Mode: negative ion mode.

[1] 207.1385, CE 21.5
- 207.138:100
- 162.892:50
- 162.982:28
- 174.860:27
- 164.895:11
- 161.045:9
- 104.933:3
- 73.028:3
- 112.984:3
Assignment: Likely inorganic or metal-containing ion. The spectrum may be mixed. Elutes at 21.8 min.

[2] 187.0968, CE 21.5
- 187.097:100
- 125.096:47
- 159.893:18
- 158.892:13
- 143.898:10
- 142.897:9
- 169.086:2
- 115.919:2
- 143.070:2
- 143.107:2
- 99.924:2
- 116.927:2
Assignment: Likely inorganic or metal-containing ion. A better scan would help confirm this. Elutes at 21.8 min.

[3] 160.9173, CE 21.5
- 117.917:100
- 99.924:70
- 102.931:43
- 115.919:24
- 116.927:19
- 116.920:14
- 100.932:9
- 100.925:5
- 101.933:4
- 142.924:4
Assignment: Likely inorganic or metal-containing ion. The spectrum may be mixed. Elutes at 21.7 min.

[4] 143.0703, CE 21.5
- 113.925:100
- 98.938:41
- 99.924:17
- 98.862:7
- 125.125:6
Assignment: Likely inorganic or metal-containing ion. The spectrum may be mixed. Elutes at 21.8 min.

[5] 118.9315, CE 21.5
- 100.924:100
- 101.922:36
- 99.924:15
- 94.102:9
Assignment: Likely inorganic or metal-containing ion. The spectrum may be mixed. Elutes at 21.8 min.

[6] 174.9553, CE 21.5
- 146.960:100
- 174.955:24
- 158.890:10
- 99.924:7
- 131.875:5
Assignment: Likely inorganic or metal-containing ion. Elutes at 21.7 min.

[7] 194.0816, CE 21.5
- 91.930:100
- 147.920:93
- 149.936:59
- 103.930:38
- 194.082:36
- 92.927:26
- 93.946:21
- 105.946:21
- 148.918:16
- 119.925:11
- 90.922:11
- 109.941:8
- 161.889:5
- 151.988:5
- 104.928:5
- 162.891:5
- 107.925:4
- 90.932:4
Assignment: Likely inorganic or metal-containing ion. The spectrum may be mixed. Elutes at 21.8 min.

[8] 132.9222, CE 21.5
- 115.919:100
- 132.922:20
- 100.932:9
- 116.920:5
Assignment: Likely inorganic or metal-containing ion. A better scan would help confirm this. Elutes at 21.8 min.

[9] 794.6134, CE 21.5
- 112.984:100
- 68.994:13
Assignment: Best ion formula, uncertain: C44H85NNaO9-. Another ion of the same compound would help confirm this. Elutes at 21.8 min.

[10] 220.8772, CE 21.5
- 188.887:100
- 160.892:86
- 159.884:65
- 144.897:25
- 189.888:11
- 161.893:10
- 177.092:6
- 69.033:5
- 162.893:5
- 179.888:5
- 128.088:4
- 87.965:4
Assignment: Likely inorganic or metal-containing ion. Elutes at 21.8 min.

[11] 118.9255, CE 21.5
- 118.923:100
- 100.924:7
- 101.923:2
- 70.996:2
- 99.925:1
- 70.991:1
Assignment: Likely inorganic or metal-containing ion. Elutes at 21.7 min.

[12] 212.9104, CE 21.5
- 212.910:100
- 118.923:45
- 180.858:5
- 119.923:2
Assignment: Likely inorganic or metal-containing ion. Elutes at 21.8 min.

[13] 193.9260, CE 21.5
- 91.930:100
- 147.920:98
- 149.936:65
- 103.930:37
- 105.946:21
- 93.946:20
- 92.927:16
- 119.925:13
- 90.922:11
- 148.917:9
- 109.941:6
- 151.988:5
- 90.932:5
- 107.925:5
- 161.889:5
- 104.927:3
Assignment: Likely inorganic or metal-containing ion. Elutes at 21.8 min.

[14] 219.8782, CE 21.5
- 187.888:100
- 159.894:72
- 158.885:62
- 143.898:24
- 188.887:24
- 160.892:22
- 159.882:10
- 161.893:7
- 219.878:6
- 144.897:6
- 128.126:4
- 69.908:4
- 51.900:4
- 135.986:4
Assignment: Likely inorganic or metal-containing ion. Elutes at 21.8 min.

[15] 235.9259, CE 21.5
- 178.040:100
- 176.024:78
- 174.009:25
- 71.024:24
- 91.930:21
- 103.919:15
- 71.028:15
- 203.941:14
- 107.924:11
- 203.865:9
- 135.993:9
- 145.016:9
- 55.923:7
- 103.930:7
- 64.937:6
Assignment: Likely inorganic or metal-containing ion. A better scan would help confirm this. The spectrum may be mixed. Elutes at 21.8 min.

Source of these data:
Organism or sample type: Solanum lycopersicum
Mass spectrometer: Thermo Q Exactive Plus Orbitrap
Sample: method: C30 reversed phase, negative mode; strain: Moneymaker; material: roots; extract: isopropanol/chloroform/methanol lipid extraction; treatment: hypoxia (48 h waterlogging)
Study: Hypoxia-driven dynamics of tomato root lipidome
